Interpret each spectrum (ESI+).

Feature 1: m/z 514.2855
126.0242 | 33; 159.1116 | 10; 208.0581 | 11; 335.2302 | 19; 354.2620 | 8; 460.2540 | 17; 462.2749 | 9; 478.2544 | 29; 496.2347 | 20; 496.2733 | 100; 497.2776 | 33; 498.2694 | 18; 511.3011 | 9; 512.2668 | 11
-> Best ion formula, uncertain: C26H44NO7S+. tR 5.3 min.
Assigned peaks: m/z 460.2540 C26H38NO4S+ (3 H2O lost) | m/z 496.2733 C26H42NO6S+ (H2O lost) | m/z 498.2694 C26H42O7S+•

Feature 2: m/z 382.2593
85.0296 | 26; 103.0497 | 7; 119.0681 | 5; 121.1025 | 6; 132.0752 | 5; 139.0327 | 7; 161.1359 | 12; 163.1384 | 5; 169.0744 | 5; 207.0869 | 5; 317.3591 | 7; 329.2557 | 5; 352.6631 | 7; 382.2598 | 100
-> Best ion formula, uncertain: C21H36NO5+. tR 5.8 min.

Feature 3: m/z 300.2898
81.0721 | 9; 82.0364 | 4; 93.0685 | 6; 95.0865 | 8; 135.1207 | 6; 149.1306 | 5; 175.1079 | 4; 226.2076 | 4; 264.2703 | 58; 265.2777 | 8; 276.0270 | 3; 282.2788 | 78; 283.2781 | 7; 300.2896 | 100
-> The ion is C18H38NO2+. This scan alone may not settle the call. tR 6.0 min.
Assigned peaks: m/z 95.0865 C7H11+ | m/z 264.2703 C18H34N+ (2 H2O lost) | m/z 282.2788 C18H36NO+ (H2O lost) | m/z 300.2896 C18H38NO2+ precursor

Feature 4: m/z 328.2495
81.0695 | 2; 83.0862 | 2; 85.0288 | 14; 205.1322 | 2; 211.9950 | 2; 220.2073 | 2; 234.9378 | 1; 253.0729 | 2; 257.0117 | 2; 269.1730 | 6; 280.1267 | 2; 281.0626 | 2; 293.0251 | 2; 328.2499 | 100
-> Best ion formula, uncertain: C18H34NO4+. Likely class: Fatty Acyls. tR 6.1 min.
Assigned peaks: m/z 81.0695 C6H9+ | m/z 83.0862 C6H11+ | m/z 85.0288 C4H5O2+ | m/z 220.2073 C15H26N+ | m/z 328.2499 C18H34NO4+ precursor

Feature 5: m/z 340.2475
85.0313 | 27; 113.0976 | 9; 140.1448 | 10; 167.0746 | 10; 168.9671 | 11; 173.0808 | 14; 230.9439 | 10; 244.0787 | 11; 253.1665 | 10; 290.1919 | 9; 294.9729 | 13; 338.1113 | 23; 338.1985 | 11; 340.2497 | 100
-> Fragments with one fitting formula: 140.1448 C9H18N+, 113.0976 C7H13O+. No confident formula. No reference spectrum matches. tR 6.1 min.

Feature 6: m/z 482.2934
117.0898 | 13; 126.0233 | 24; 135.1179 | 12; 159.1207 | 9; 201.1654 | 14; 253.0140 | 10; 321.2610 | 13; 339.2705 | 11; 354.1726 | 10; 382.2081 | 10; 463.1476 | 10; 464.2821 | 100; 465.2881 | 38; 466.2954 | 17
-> Losses from the precursor: H2O to 464.2821. Fragments with one fitting formula: 135.1179 C10H15+. No confident formula. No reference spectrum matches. tR 6.1 min.

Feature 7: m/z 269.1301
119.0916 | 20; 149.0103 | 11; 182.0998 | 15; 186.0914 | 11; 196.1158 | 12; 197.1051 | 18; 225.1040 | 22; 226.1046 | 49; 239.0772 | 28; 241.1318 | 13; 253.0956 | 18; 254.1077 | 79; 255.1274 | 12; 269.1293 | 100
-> Best ion formula, uncertain: C16H17N2O2+. Some main peaks are unassigned, so the spectrum may be mixed. tR 6.2 min.

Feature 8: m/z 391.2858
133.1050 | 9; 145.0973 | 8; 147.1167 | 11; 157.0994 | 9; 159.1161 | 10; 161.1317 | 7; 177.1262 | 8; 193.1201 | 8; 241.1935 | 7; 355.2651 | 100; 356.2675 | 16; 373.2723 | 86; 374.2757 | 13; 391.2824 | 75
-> Losses from the precursor: 2 H2O to 355.2651. Fragments with one fitting formula: 147.1167 C11H15+, 145.0973 C6H13N2O2+. No confident formula. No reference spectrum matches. tR 6.2 min.

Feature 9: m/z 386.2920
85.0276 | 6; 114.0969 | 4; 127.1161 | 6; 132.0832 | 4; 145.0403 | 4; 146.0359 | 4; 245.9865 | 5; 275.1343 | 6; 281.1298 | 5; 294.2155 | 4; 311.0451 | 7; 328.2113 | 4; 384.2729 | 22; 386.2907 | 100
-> Best ion formula, uncertain: C21H40NO5+. This scan alone may not settle the call. tR 6.5 min.

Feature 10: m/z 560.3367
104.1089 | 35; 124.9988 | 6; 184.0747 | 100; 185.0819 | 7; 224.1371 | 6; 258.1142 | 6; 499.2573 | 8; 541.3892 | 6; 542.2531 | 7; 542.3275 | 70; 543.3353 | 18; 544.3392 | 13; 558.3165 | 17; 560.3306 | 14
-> Probably LPC 20:4;O, C28H50NO8P, as [M+H]+. tR 6.7 min.
Assigned peaks: m/z 184.0747 C5H15NO4P+ | m/z 185.0819 C9H13O4+ | m/z 258.1142 C15H16NO3+ | m/z 542.3275 C28H49NO7P+ (H2O lost) | m/z 543.3353 C28H50NO7P+• | m/z 560.3306 C28H51NO8P+ precursor

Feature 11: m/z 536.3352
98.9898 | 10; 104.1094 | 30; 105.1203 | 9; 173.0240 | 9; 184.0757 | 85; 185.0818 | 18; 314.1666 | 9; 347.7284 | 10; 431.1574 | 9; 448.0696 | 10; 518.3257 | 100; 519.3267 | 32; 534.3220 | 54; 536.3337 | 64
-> Best ion formula, uncertain: C26H51NO8P+. Likely class: Glycerophospholipids. tR 6.7 min.
Assigned peaks: m/z 184.0757 C12H10NO+ | m/z 518.3257 C26H49NO7P+ (H2O lost) | m/z 536.3337 C26H51NO8P+ precursor

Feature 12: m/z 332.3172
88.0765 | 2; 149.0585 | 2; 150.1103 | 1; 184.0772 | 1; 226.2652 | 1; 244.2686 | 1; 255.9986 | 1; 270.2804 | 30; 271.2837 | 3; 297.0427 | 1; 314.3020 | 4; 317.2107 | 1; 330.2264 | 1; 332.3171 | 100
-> Best ion formula, uncertain: C19H42NO3+. This scan alone may not settle the call. tR 7.0 min.
Assigned peaks: m/z 88.0765 C4H10NO+ | m/z 270.2804 C17H36NO+ (C2H6O2 lost) | m/z 332.3171 C19H42NO3+ precursor

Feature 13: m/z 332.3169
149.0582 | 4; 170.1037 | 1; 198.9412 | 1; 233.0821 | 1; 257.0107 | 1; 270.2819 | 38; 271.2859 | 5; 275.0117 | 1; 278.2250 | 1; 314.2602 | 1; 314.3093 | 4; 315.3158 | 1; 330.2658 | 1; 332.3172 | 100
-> Best ion formula, uncertain: C19H42NO3+. This scan alone may not settle the call. tR 7.0 min.
Assigned peaks: m/z 270.2819 C17H36NO+ (C2H6O2 lost) | m/z 332.3172 C19H42NO3+ precursor

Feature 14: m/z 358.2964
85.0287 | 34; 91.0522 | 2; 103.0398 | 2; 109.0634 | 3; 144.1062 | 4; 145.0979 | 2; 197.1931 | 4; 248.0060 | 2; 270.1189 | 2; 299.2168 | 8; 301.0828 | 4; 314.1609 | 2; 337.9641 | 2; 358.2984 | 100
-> Best ion formula, uncertain: C20H40NO4+. Likely class: Fatty Acyls. tR 7.4 min.
Assigned peaks: m/z 85.0287 C4H5O2+ | m/z 103.0398 C4H7O3+ | m/z 358.2984 C20H40NO4+ precursor

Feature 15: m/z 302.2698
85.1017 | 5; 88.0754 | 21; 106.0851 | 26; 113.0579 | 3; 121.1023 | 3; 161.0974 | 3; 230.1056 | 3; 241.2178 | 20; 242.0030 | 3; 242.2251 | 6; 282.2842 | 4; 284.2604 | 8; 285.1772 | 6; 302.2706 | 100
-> Likely formula C17H35NO3 ([M+H]+, ion C17H36NO3+). tR 7.6 min.
Assigned peaks: m/z 85.1017 C6H13+ | m/z 88.0754 C4H10NO+ | m/z 121.1023 C9H13+ | m/z 241.2178 C15H29O2+ (C2H7NO lost) | m/z 284.2604 C17H34NO2+ (H2O lost) | m/z 302.2706 C17H36NO3+ precursor
Candidates for C17H35NO3 [M+H]+, with the chance of each: N,N-bis(2-hydroxyethyl)tridecanamide, CCCCCCCCCCCCC(=O)N(CCO)CCO 39% | something else 61%

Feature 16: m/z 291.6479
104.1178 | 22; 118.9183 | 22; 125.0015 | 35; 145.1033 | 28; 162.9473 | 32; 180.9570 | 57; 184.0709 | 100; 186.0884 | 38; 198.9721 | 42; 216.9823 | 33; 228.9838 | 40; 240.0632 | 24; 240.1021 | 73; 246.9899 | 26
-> No confident formula. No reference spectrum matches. tR 7.9 min.

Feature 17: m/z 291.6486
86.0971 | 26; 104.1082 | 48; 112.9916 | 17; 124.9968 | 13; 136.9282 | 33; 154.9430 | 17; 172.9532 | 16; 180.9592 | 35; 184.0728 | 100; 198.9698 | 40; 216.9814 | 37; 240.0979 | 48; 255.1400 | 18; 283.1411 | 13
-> Fragments with one fitting formula: 86.0971 C5H12N+. No confident formula. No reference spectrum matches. tR 8.0 min.

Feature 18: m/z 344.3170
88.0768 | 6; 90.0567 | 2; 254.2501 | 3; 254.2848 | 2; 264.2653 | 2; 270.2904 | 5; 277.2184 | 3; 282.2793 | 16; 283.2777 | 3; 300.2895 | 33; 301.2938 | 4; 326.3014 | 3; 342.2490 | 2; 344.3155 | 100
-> Candidate ion formulas, none certain: C20H42NO3+, score 0.60. The first would be C20H41NO3 as [M+H]+. Under C20H42NO3+: main product ions: 300.2895 C18H38NO2+, 282.2793 C18H36NO+, 254.2848 C17H36N+, 254.2501 C16H32NO+, 88.0768 C4H10NO+. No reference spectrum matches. tR 8.0 min.

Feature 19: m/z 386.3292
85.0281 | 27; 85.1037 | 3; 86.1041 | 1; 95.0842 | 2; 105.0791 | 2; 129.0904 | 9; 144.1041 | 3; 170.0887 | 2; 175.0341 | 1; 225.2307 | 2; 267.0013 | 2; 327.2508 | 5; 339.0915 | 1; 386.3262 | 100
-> The ion is C22H44NO4+. This scan alone may not settle the call. tR 8.2 min.
Assigned peaks: m/z 85.0281 C4H5O2+ | m/z 386.3262 C22H44NO4+ precursor

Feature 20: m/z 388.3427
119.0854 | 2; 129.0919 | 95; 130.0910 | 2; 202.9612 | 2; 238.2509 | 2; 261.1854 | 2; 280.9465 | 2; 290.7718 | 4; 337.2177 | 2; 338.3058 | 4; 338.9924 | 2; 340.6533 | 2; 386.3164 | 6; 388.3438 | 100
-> Best ion formula, uncertain: C22H46NO4+. tR 8.3 min.
Assigned peaks: m/z 129.0919 C7H13O2+ | m/z 388.3438 C22H46NO4+ precursor

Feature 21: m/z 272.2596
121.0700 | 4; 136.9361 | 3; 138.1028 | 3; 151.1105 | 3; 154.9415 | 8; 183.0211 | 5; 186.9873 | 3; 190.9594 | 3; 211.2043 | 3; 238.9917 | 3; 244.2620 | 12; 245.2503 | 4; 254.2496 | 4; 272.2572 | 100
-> Losses from the precursor: H2O to 254.2496. No confident formula. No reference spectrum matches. tR 8.6 min.

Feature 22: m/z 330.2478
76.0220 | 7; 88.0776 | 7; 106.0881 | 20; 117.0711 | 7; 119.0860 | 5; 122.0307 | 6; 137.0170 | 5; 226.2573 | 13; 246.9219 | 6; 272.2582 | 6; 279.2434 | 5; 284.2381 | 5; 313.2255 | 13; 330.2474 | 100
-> Best ion formula, uncertain: C18H36NO2S+. This scan alone may not settle the call. tR 8.7 min.

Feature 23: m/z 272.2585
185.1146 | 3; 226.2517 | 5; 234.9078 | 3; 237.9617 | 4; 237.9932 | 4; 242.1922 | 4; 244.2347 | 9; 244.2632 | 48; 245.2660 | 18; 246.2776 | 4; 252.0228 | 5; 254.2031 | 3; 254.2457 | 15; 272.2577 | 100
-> The ion is C16H34NO2+. tR 8.8 min.

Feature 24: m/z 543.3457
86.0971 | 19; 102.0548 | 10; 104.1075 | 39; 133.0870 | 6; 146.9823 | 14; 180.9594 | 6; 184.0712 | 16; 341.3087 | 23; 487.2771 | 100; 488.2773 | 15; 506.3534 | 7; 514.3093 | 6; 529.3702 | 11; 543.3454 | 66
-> Fragments with one fitting formula: 133.0870 C6H13O3+, 104.1075 C5H14NO+, 102.0548 C4H8NO2+, 86.0971 C5H12N+. No confident formula. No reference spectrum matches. tR 9.1 min.

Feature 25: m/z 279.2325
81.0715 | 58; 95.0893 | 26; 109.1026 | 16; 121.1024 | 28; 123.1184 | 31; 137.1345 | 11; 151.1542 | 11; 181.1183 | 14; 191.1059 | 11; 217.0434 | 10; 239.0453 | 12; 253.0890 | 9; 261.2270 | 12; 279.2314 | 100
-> The ion is C18H31O2+. Some main peaks are unassigned, so the spectrum may be mixed. tR 9.7 min.

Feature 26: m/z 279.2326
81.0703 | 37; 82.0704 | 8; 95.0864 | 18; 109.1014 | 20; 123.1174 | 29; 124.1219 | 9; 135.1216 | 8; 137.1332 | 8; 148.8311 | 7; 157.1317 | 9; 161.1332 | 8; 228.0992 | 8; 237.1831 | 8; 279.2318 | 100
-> The ion is C18H31O2+. tR 9.7 min.

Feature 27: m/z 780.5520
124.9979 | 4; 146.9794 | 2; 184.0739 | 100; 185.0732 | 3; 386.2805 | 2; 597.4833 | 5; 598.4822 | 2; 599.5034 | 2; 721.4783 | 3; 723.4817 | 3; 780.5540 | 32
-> Likely formula C44H78NO8P ([M+H]+, ion C44H79NO8P+). tR 9.8 min.
Assigned peaks: m/z 184.0739 C5H15NO4P+ | m/z 780.5540 C44H79NO8P+ precursor

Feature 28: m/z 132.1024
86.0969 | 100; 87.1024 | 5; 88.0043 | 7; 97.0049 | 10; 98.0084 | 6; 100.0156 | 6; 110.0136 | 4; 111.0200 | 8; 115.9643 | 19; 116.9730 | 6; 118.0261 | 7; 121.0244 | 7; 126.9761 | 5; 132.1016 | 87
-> Tentatively Leucine, CC(C)CC(N)C(=O)O or a related isomer (C6H13NO2, [M+H]+). tR 11.0 min.
Assigned peaks: m/z 86.0969 C5H12N+ (CH2O2 lost) | m/z 132.1016 C6H14NO2+ precursor
Candidates for C6H13NO2 [M+H]+, with the chance of each: Leucine, CC(C)CC(N)C(=O)O 50% | Isoleucine, CCC(C)C(N)C(=O)O 7% | something else 43%

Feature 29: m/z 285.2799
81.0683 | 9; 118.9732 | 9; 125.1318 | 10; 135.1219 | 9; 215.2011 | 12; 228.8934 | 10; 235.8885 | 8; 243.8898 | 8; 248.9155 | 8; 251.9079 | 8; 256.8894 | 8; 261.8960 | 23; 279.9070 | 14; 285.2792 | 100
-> Best ion formula, uncertain: C18H37O2+. tR 11.5 min.

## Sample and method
Organism or sample type: Mus musculus
Mass spectrometer: maXis
Run details: treatment: saline, Streptococcus; material: placenta
Title: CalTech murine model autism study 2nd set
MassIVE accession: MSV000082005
